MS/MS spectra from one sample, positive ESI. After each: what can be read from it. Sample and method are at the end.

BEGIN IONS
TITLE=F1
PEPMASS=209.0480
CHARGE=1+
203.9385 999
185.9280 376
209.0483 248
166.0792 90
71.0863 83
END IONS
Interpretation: Reads as inorganic or metal-containing ion. This scan alone may not settle the call. (p = 0.78). RT 683 s.

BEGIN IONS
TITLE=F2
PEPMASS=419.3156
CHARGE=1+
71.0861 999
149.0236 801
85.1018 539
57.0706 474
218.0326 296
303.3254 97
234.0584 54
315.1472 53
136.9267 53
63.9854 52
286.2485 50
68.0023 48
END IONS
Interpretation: Tentative formulas, best first: C26H43O4+ (score 0.90, explains 60%). Top candidate: [M+H]+ of C26H42O4. Under C26H43O4+: peaks explained: 149.0236 C8H5O3+, 85.1018 C6H13+, 71.0861 C5H11+, 57.0706 C4H9+. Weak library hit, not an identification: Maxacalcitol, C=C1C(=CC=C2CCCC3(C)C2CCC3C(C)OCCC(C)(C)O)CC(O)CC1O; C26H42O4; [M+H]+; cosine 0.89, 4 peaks. RT 687 s.

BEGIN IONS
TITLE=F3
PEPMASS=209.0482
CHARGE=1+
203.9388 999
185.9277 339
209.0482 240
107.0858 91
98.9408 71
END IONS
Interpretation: Reads as inorganic or metal-containing ion. (p = 0.80). RT 688 s.

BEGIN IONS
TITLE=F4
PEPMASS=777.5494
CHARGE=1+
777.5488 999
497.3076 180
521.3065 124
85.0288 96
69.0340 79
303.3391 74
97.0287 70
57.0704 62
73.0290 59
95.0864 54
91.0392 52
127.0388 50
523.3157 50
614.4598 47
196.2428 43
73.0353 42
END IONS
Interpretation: Low-mass fragments fit 97.0287 C5H5O2+, 91.0392 C3H7O3+, 85.0288 C4H5O2+, 73.0290 C3H5O2+, 69.0340 C4H5O+, 57.0704 C4H9+. Formula: undetermined. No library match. RT 689 s.

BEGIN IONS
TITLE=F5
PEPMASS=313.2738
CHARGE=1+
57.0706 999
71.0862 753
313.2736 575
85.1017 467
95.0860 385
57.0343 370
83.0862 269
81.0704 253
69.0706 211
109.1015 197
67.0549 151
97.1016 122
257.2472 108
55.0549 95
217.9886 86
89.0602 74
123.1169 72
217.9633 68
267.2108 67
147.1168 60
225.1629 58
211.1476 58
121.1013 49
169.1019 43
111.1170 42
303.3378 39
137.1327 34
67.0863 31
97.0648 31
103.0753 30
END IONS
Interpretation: Likely the lipid MG 16:0 (C19H38O4, [M+H-H2O]+). (p = 0.84). RT 692 s.
Assigned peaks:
- 313.2736: precursor
- 147.1168: C11H15+
- 123.1169: C9H15+
- 121.1013: C9H13+
- 111.1170: C8H15+
- 109.1015: C8H13+
- 97.1016: C7H13+
- 95.0860: C7H11+
- 85.1017: C6H13+
- 83.0862: C6H11+
- 81.0704: C6H9+
- 71.0862: C5H11+
- 69.0706: C5H9+
- 67.0549: C5H7+
- 57.0706: C4H9+
- 57.0343: C3H5O+
- 55.0549: C4H7+

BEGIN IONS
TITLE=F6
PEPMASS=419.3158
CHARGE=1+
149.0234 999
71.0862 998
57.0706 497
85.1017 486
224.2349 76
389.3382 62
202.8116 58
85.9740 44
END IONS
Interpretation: Low-mass fragments fit 149.0234 C8H5O3+, 85.1017 C6H13+, 71.0862 C5H11+. Formula: undetermined. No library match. RT 692 s.

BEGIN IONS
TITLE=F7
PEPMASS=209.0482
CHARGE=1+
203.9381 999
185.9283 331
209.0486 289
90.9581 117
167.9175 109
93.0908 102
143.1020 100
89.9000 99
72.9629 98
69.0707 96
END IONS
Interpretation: Reads as inorganic or metal-containing ion. This scan alone may not settle the call. (p = 0.78). RT 694 s.

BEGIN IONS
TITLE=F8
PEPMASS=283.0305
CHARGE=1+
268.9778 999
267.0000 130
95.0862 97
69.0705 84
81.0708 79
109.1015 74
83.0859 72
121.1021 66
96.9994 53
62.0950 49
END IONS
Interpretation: Reads as inorganic or metal-containing ion. This scan alone may not settle the call. (p = 0.78). RT 695 s.

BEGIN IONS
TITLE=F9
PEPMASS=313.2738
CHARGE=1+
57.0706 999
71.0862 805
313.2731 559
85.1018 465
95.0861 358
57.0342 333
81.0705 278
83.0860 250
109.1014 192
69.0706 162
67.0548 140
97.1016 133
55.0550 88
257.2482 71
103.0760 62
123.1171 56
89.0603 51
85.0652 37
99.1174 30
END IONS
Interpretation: Likely the lipid MG 16:0 (C19H38O4, [M+H-H2O]+). (p = 0.84). RT 698 s.
Assigned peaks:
- 313.2731: precursor
- 257.2482: C16H33O2+ loss of C3H4O
- 123.1171: C9H15+
- 109.1014: C8H13+
- 103.0760: C5H11O2+
- 97.1016: C7H13+
- 95.0861: C7H11+
- 85.1018: C6H13+
- 83.0860: C6H11+
- 81.0705: C6H9+
- 71.0862: C5H11+
- 69.0706: C5H9+
- 67.0548: C5H7+
- 57.0706: C4H9+
- 57.0342: C3H5O+
- 55.0550: C4H7+

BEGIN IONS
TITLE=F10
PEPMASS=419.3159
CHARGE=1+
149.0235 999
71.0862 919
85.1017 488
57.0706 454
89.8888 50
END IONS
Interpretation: Tentative formulas, best first: C26H43O4+ (score 0.81, explains 75%). Top candidate: [M+H]+ of C26H42O4. Under C26H43O4+: fragment formulas: 149.0235 C8H5O3+, 85.1017 C6H13+, 71.0862 C5H11+, 57.0706 C4H9+. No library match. RT 698 s.

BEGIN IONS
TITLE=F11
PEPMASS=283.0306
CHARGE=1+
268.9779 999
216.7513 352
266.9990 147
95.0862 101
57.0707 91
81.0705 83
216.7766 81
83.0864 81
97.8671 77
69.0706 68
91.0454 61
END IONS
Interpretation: Reads as inorganic or metal-containing ion. This scan alone may not settle the call. (p = 0.78). RT 701 s.

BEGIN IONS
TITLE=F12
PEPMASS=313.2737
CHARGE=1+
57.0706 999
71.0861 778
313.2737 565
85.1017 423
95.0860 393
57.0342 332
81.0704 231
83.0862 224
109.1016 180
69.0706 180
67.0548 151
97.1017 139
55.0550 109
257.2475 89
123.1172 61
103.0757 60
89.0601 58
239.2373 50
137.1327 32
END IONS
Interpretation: Likely the lipid MG 16:0 (C19H38O4, [M+H-H2O]+). (p = 0.84). RT 703 s.
Assigned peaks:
- 313.2737: precursor
- 257.2475: C16H33O2+ loss of C3H4O
- 239.2373: C16H31O+ loss of C3H6O2
- 123.1172: C9H15+
- 109.1016: C8H13+
- 103.0757: C5H11O2+
- 97.1017: C7H13+
- 95.0860: C7H11+
- 85.1017: C6H13+
- 83.0862: C6H11+
- 81.0704: C6H9+
- 71.0861: C5H11+
- 69.0706: C5H9+
- 67.0548: C5H7+
- 57.0706: C4H9+
- 57.0342: C3H5O+
- 55.0550: C4H7+

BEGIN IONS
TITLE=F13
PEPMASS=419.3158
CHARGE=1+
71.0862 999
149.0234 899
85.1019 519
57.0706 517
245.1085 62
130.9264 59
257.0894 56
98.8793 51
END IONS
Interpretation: Tentative formulas, best first: C26H43O4+ (score 0.82, explains 61%). Top candidate: [M+H]+ of C26H42O4. Under C26H43O4+: peaks explained: 149.0234 C8H5O3+, 85.1019 C6H13+, 71.0862 C5H11+, 57.0706 C4H9+. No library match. RT 704 s.

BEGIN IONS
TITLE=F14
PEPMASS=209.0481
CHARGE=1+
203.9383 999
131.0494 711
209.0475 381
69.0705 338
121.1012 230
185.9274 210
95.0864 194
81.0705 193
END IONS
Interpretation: Reads as inorganic or metal-containing ion. This scan alone may not settle the call. (p = 0.78). RT 705 s.

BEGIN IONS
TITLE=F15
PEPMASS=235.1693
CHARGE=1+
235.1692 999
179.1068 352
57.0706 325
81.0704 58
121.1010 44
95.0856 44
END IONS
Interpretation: Tentatively 3,5-Ditert-butyl-4-hydroxybenzaldehyde, CC(C)(C)c1cc(C=O)cc(C(C)(C)C)c1O or a related isomer (C15H22O2, [M+H]+). (p = 0.57). RT 705 s.
Ranked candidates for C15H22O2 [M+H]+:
- 3,5-Ditert-butyl-4-hydroxybenzaldehyde, CC(C)(C)c1cc(C=O)cc(C(C)(C)C)c1O 0.43
- 3,5-Di-tert-butylsalicylaldehyde, CC(C)(C)c1cc(C=O)c(O)c(C(C)(C)C)c1 0.06
- none of these 0.51
Assigned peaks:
- 235.1692: precursor
- 179.1068: C11H15O2+ loss of C4H8
- 121.1010: C9H13+
- 95.0856: C7H11+
- 81.0704: C6H9+
- 57.0706: C4H9+

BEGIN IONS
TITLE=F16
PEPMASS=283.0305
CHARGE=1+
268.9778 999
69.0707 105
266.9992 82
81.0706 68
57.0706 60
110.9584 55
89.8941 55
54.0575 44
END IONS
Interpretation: Reads as inorganic or metal-containing ion. This scan alone may not settle the call. (p = 0.78). RT 707 s.

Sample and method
Organism: Stanieria cyanosphaera SAG 33.87
Instrument: Q Exactive HF
Extract: 80% methanol
Material: cell pellet
Setting: shaking flask culture
Data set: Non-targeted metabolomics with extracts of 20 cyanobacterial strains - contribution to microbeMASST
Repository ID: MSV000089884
